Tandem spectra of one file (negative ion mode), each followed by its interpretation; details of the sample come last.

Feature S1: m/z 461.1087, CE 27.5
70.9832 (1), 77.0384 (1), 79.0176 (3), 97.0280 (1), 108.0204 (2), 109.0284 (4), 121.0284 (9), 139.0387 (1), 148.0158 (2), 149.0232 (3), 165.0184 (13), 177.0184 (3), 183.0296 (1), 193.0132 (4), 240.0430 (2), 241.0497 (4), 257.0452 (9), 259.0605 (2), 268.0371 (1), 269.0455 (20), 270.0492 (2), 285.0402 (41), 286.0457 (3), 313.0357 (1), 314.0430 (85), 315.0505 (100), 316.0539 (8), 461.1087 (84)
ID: Tentatively methyl-quercitrin, Cc1c(O)cc2oc(-c3ccc(O)c(O)c3)c(OC3OC(C)C(O)C(O)C3O)c(=O)c2c1O or a related isomer (C22H22O11, [M-H]-). Likely class: Flavonoids.
Chance of each structure for C22H22O11 [M-H]-: methyl-quercitrin, Cc1c(O)cc2oc(-c3ccc(O)c(O)c3)c(OC3OC(C)C(O)C(O)C3O)c(=O)c2c1O 0.11 | Cc1c(O)cc(O)c2c(=O)c(OC3OC(C)C(O)C(O)C3O)c(-c3ccc(O)c(O)c3)oc12 (in silico) 0.05 | not listed 0.84
Assigned peaks: 461.1087 C22H21O11- (precursor) | 315.0505 C16H11O7- (C6H10O4 lost) | 314.0430 C16H10O7-• | 285.0402 C15H9O6- (C7H12O5 lost) | 269.0455 C15H9O5- (C7H12O6 lost) | 257.0452 C14H9O5- | 165.0184 C8H5O4-

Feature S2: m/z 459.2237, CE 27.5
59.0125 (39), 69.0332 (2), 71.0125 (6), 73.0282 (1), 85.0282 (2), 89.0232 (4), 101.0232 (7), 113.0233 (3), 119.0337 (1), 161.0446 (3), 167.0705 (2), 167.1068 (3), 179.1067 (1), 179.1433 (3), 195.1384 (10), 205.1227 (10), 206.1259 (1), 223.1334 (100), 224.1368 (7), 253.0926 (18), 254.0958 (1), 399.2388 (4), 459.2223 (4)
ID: Likely formula C22H36O10 ([M-H]-, ion C22H35O10-).
Assigned peaks: 459.2223 C22H35O10- (precursor) | 253.0926 C9H17O8- | 223.1334 C13H19O3- | 205.1227 C13H17O2- | 195.1384 C12H19O2-

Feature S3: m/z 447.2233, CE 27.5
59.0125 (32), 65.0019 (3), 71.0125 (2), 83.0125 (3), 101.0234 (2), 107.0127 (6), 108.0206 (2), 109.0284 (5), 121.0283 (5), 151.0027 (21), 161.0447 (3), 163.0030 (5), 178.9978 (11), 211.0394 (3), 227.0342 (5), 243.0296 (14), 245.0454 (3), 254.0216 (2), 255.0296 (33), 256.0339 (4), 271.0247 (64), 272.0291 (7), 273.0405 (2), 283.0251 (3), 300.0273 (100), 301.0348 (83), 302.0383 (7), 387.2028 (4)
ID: Tentative composition C21H35O10-. This spectrum alone may not be enough to confirm it. Some main peaks are unassigned, so the spectrum may be mixed.

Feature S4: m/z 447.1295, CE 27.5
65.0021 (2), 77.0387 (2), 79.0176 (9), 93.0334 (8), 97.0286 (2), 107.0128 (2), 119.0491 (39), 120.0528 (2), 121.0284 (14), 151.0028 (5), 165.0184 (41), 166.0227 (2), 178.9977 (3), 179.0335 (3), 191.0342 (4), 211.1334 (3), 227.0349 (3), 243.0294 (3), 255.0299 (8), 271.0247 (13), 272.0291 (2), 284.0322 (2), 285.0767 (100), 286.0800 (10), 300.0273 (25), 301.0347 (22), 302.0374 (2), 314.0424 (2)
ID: Tentatively Sakuranin, COc1cc2c(c(OC3OC(CO)C(O)C(O)C3O)c1)C(=O)CC(c1ccc(O)cc1)O2 or a related isomer (C22H24O10, [M-H]-). Likely class: Flavonoids.
Assigned peaks: 301.0347 C15H9O7- (C7H14O3 lost) | 300.0273 C15H8O7-• | 285.0767 C16H13O5- (C6H10O5 lost) | 165.0184 C8H5O4-

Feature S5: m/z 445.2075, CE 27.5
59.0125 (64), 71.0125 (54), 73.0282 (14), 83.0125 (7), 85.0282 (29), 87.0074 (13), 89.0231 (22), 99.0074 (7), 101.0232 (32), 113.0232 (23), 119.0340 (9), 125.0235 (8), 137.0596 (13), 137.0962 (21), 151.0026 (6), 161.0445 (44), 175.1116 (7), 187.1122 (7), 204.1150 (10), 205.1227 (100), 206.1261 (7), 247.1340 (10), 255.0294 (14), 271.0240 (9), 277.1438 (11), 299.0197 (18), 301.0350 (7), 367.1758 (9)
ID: Tentative composition C21H33O10-. This spectrum alone may not be enough to confirm it.

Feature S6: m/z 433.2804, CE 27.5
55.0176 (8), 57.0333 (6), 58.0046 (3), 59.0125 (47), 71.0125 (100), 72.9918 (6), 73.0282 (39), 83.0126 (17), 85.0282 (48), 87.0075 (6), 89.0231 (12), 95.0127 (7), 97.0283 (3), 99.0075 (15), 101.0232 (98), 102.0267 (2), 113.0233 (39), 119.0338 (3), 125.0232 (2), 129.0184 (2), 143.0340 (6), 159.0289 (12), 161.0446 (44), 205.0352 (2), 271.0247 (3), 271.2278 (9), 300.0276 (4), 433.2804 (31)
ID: Likely formula C22H42O8 ([M-H]-, ion C22H41O8-).

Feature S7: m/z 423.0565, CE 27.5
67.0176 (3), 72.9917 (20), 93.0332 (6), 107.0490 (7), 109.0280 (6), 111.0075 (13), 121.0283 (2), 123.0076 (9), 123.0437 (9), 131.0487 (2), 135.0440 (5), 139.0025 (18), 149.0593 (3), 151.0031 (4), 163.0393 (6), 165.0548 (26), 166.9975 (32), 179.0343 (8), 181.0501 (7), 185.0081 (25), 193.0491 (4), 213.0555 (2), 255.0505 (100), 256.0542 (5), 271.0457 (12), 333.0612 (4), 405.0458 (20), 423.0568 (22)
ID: Mass differences fit H2O to 405.0458. Formula candidates: C12H16N4O11P-, score 0.10. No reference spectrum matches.

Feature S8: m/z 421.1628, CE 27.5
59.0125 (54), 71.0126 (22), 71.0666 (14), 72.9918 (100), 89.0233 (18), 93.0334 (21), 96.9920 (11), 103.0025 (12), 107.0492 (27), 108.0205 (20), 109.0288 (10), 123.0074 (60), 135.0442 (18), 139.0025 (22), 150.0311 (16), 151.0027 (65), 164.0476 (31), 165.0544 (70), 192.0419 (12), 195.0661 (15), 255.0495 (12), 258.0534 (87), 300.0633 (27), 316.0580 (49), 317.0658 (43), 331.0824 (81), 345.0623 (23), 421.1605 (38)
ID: Low-mass fragments fit 150.0311 C6H4N3O2-, 108.0205 C4H2N3O-. No confident formula. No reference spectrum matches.

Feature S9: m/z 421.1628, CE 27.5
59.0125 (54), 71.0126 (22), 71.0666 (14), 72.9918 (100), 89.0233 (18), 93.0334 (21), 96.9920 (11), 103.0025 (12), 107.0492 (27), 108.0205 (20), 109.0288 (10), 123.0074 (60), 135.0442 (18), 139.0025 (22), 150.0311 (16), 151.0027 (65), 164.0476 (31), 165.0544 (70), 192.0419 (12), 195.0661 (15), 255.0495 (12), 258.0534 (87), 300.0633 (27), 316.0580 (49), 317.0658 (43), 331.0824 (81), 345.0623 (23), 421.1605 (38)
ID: Low-mass fragments fit 150.0311 C6H4N3O2-, 108.0205 C4H2N3O-. No confident formula. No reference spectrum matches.

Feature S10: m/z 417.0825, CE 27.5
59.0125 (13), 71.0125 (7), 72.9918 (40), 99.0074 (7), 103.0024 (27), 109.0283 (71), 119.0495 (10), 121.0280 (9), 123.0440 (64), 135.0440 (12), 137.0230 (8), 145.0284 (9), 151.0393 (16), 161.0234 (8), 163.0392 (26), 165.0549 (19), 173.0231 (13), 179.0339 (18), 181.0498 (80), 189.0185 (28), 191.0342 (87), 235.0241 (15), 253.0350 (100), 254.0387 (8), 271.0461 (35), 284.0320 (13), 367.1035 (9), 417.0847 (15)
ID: [M-H]- of C20H18O10, probably Cimicifugic acid C, O=C(C=Cc1ccc(O)cc1)OC(C(=O)O)C(O)(Cc1ccc(O)c(O)c1)C(=O)O. Likely class: Cinnamic acids and derivatives.
Chance of each structure for C20H18O10 [M-H]-: Cimicifugic acid C, O=C(C=Cc1ccc(O)cc1)OC(C(=O)O)C(O)(Cc1ccc(O)c(O)c1)C(=O)O 0.71 | not listed 0.29
Assigned peaks: 417.0847 C20H17O10- (precursor) | 284.0320 C15H8O6-• | 271.0461 C11H11O8- (*OC(C(=O)O)C(O)(Cc1ccc(O)c(O)c1)C(=O)O) | 253.0350 C11H9O7- (*C(C(=O)O)C(O)(Cc1ccc(O)c(O)c1)C(=O)O) | 235.0241 C11H7O6- (C9H10O4 lost) | 191.0342 C10H7O4- | 181.0498 C9H9O4- | 165.0549 C9H9O3- | 163.0392 C9H7O3- coumarate | 161.0234 C9H5O3- (*OC(=O)C=Cc1ccc(O)cc1) | 151.0393 C8H7O3- | 119.0495 C8H7O- (*C=Cc1ccc(O)cc1)

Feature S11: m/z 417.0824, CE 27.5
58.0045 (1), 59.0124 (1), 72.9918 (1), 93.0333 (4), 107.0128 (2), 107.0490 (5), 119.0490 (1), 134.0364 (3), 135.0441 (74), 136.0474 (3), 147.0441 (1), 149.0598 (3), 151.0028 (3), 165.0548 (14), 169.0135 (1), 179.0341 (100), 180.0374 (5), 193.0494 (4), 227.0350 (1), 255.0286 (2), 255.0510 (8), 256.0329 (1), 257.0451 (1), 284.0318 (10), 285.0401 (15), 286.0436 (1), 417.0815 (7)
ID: Tentatively Cimicifugic acid D, O=C(C=Cc1ccc(O)c(O)c1)OC(C(=O)O)C(O)(Cc1ccc(O)cc1)C(=O)O or a related isomer (C20H18O10, [M-H]-). Likely class: Cinnamic acids and derivatives.
Chance of each structure for C20H18O10 [M-H]-: Cimicifugic acid D, O=C(C=Cc1ccc(O)c(O)c1)OC(C(=O)O)C(O)(Cc1ccc(O)cc1)C(=O)O 0.15 | not listed 0.85
Assigned peaks: 417.0815 C20H17O10- (precursor) | 285.0401 C15H9O6- (C5H8O4 lost) | 255.0510 C11H11O7- (C9H6O3 lost) | 179.0341 C9H7O4- | 165.0548 C9H9O3-

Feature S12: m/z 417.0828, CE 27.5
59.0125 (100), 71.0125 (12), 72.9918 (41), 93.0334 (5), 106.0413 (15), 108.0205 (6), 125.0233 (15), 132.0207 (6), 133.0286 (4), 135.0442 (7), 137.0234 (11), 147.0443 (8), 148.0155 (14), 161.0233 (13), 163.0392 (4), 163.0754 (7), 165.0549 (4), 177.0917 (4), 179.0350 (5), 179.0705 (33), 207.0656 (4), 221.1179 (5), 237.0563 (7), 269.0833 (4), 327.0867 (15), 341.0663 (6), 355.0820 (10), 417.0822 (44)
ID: Low-mass fragments fit 108.0205 C4H2N3O-, 106.0413 C5H4N3-. No confident formula. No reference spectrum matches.

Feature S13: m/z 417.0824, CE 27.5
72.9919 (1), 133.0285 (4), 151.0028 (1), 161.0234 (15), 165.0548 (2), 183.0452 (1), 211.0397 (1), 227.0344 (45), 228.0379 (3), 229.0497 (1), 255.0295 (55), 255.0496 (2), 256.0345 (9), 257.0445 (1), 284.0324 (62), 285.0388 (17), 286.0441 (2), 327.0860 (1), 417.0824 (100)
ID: [M-H]- of C20H18O10; probably Juglanin, O=c1c(OC2OC(CO)C(O)C2O)c(-c2ccc(O)cc2)oc2cc(O)cc(O)c12 or a near isomer. Likely class: Flavonoids.
Chance of each structure for C20H18O10 [M-H]-: Juglanin, O=c1c(OC2OC(CO)C(O)C2O)c(-c2ccc(O)cc2)oc2cc(O)cc(O)c12 0.20 | Kaempferol-3-O-arabinoside, O=c1c(OC2OCC(O)C(O)C2O)c(-c2ccc(O)cc2)oc2cc(O)cc(O)c12 0.14 | not listed 0.66
Assigned peaks: 417.0824 C20H17O10- (precursor) | 284.0324 C15H8O6-• | 227.0344 C13H7O4- (C7H10O6 lost) | 133.0285 C8H5O2-

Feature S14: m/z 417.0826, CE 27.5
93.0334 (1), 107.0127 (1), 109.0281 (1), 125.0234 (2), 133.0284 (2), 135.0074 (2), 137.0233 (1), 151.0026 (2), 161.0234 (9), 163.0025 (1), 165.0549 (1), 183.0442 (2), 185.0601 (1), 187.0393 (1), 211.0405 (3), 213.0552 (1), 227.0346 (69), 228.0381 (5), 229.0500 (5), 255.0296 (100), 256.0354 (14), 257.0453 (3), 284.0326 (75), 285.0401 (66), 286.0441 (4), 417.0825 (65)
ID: [M-H]- of C20H18O10; probably Juglanin, O=c1c(OC2OC(CO)C(O)C2O)c(-c2ccc(O)cc2)oc2cc(O)cc(O)c12 or a near isomer. Likely class: Flavonoids.
Chance of each structure for C20H18O10 [M-H]-: Juglanin, O=c1c(OC2OC(CO)C(O)C2O)c(-c2ccc(O)cc2)oc2cc(O)cc(O)c12 0.20 | Kaempferol-3-O-arabinoside, O=c1c(OC2OCC(O)C(O)C2O)c(-c2ccc(O)cc2)oc2cc(O)cc(O)c12 0.14 | not listed 0.66
Assigned peaks: 417.0825 C20H17O10- (precursor) | 285.0401 C15H9O6- (C5H8O4 lost) | 284.0326 C15H8O6-• | 229.0500 C13H9O4- (C7H8O6 lost) | 227.0346 C13H7O4- (C7H10O6 lost)

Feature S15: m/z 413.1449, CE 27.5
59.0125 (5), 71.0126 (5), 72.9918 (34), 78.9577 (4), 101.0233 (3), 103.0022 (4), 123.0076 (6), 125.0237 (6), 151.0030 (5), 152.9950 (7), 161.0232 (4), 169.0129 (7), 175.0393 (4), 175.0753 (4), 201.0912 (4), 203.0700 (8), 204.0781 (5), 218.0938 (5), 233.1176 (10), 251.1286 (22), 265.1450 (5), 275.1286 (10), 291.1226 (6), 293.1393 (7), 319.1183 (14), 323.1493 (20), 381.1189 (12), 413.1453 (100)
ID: Tentative composition C19H25O10-.
Assigned peaks: 413.1453 C19H25O10- (precursor) | 381.1189 C18H21O9- (CH4O lost) | 323.1493 C17H23O6- (C2H2O4 lost) | 319.1183 C17H19O6- (C2H6O4 lost) | 293.1393 C16H21O5- (C3H4O5 lost) | 275.1286 C16H19O4- (C3H6O6 lost) | 265.1450 C15H21O4- (C4H4O6 lost) | 251.1286 C14H19O4- (C5H6O6 lost) | 233.1176 C14H17O3- (C5H8O7 lost) | 201.0912 C13H13O2- | 175.0393 C10H7O3- | 125.0237 C6H5O3-

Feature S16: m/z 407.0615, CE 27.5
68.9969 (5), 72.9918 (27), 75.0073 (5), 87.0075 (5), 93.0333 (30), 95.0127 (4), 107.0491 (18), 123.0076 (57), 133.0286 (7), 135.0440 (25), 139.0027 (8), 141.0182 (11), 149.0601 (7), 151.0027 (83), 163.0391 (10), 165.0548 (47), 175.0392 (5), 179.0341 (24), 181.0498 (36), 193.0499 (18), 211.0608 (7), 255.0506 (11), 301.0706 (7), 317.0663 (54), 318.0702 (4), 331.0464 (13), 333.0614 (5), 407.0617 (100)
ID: Likely formula C18H16O11 ([M-H]-, ion C18H15O11-).

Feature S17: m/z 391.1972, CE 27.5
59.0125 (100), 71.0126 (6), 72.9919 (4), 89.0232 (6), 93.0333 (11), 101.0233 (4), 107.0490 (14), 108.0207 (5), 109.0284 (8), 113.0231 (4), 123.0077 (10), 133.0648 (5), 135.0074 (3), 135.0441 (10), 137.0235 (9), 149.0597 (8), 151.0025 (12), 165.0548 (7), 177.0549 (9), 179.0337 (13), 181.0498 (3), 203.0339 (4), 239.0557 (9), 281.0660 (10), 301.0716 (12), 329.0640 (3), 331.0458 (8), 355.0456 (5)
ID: Likely formula C18H32O9 ([M-H]-, ion C18H31O9-).

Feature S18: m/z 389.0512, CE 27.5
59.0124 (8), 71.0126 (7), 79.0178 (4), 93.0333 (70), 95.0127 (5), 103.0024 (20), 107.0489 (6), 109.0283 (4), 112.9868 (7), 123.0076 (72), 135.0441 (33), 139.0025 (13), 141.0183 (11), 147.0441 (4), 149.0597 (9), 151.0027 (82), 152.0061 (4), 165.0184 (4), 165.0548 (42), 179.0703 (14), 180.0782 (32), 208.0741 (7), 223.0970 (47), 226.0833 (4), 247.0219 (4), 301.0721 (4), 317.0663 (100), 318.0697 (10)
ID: Formula candidates: C14H18ClN4O3S2-, score 0.13. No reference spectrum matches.

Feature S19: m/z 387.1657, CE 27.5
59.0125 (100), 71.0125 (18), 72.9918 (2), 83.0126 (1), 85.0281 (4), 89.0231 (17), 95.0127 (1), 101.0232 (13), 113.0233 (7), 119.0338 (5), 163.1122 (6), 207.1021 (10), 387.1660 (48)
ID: Tentative composition C18H27O9-. This spectrum alone may not be enough to confirm it.

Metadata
Species named by the depositors: Cheniella glauca
MS platform: Q Exactive
Project: Reference metabolome of Cheniella glauca, several tissues, redundant spectra removed
